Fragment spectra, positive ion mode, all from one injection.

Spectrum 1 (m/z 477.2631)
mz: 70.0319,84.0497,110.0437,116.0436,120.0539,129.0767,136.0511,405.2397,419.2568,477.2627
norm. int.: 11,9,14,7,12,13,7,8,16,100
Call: No confident match or formula. Eluted at 209 s.

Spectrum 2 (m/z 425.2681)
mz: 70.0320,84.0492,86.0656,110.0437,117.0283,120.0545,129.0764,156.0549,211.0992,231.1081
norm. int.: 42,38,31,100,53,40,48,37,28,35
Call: Low-mass fragments fit 156.0549 C9H6N3+. Eluted at 218 s.

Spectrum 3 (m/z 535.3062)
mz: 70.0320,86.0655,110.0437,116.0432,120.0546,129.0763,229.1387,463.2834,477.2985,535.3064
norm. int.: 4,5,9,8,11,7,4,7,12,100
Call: Unknown. Eluted at 222 s.

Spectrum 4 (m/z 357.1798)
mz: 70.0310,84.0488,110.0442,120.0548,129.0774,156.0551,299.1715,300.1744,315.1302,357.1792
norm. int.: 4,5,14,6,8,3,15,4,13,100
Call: Low-mass fragments fit 156.0551 C9H6N3+, 120.0548 C6H6N3+. Eluted at 223 s.

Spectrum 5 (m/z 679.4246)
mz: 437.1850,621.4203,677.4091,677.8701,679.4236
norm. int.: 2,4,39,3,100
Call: Ion formula probably C32H64NaO13+. Eluted at 271 s.

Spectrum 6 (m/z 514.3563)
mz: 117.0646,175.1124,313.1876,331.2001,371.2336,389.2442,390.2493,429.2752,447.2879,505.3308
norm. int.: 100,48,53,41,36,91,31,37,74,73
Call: No confident match or formula. Eluted at 342 s.

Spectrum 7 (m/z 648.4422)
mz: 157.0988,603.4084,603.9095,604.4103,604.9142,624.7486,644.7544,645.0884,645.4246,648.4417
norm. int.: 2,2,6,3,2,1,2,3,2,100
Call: No annotation. Eluted at 405 s.

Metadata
Species: Paenibacillus
Acquired on: impact HD
Time: 48 h
Material: bacterial culture extract
Treatment: no additive
Medium: Nutrient Broth
Title: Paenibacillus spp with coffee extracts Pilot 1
